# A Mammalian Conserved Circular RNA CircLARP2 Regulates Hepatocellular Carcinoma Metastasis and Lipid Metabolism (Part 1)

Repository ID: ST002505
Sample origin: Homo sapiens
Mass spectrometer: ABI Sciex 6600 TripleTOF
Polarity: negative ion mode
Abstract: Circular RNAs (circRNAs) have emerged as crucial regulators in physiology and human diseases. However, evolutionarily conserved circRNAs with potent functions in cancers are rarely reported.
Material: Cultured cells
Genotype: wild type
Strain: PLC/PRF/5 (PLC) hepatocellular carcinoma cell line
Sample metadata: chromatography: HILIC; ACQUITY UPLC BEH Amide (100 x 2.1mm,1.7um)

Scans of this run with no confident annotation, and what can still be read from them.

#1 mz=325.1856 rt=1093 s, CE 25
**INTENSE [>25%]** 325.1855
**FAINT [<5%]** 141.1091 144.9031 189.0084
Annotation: Tentative composition C18H29O3S-.

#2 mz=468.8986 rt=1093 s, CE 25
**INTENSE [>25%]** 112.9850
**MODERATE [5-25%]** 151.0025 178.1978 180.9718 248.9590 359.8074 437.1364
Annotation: Reads as salt cluster ion (C7H3O10F6Na3K-). Confidence 0.67.

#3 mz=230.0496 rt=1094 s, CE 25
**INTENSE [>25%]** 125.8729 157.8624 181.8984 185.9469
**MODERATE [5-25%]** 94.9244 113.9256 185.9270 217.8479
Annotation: Likely inorganic or metal-containing ion. Confidence 0.80. The spectrum may be mixed.

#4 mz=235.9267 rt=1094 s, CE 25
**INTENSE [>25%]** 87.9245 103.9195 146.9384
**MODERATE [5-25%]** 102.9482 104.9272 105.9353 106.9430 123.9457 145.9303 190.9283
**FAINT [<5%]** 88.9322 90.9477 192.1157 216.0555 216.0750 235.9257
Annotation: Likely inorganic or metal-containing ion. Confidence 0.80.

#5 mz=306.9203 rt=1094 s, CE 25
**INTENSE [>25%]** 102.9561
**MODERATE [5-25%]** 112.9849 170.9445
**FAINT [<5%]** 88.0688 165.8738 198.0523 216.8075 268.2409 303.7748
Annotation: Likely inorganic or metal-containing ion. Confidence 0.80.

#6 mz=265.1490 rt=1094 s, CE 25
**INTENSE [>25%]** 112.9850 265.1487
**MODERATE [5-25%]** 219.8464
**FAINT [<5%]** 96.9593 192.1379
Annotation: Tentative composition C12H25O4S-.

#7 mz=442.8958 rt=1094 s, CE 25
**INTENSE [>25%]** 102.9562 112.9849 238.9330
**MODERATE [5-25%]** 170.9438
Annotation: Likely inorganic or metal-containing ion. Confidence 0.80.

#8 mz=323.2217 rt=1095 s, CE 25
**INTENSE [>25%]** 255.2338 [C16H31O2- (CHNaO2 lost)] 323.2213 [C17H32NaO4- precursor]
**MODERATE [5-25%]** 102.9562 119.9465 255.2031 265.1488
Annotation: Tentative composition C17H32NaO4-. Another ion of the same compound would help confirm this. Confidence 0.82.

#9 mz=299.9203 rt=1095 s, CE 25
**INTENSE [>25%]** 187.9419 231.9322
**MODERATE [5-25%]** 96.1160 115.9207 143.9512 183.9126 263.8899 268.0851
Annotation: Likely inorganic or metal-containing ion. Confidence 0.80.

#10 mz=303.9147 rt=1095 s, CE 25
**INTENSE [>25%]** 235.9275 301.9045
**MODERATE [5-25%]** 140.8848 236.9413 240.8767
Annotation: Likely inorganic or metal-containing ion. Confidence 0.65.

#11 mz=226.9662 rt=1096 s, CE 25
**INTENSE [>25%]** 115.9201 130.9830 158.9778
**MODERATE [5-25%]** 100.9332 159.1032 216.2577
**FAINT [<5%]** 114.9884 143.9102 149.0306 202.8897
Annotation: Likely inorganic or metal-containing ion. Confidence 0.80.

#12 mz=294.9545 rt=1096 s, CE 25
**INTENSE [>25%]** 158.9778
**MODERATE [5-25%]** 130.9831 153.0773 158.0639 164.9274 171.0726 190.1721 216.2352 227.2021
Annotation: Likely inorganic or metal-containing ion. Confidence 0.80.

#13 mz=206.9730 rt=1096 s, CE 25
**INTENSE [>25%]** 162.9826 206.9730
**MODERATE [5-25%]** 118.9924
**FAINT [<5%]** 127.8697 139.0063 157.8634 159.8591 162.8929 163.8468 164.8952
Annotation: Likely inorganic or metal-containing ion. Confidence 0.80.

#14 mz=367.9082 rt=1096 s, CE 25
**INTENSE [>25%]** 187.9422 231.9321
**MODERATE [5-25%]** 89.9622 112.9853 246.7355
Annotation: Likely inorganic or metal-containing ion. Confidence 0.80.

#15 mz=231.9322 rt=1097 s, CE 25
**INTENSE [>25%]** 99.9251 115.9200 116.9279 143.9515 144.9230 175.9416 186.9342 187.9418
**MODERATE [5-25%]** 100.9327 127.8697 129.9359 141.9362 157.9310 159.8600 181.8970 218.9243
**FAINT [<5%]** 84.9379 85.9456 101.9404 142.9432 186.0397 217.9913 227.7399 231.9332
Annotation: Likely inorganic or metal-containing ion. Confidence 0.80.

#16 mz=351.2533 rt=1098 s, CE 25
**INTENSE [>25%]** 283.2654 [C18H35O2- (CHNaO2 lost)] 351.2524 [C19H36NaO4- precursor]
**MODERATE [5-25%]** 129.0954 146.9826 216.2211
Annotation: Tentative composition C19H36NaO4-. Another ion of the same compound would help confirm this. Confidence 0.83.

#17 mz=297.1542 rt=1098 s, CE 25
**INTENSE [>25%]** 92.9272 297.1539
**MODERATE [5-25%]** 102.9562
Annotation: Likely inorganic or metal-containing ion. A better scan would help confirm this. Confidence 0.78. The spectrum may be mixed.

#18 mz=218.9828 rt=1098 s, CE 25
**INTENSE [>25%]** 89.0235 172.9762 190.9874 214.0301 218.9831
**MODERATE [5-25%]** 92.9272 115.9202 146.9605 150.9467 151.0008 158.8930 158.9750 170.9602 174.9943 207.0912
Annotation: Likely inorganic or metal-containing ion. Confidence 0.80.

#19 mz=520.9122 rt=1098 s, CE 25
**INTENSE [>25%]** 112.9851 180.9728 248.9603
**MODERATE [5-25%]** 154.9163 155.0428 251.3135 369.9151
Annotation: Likely inorganic or metal-containing ion. Confidence 0.80.
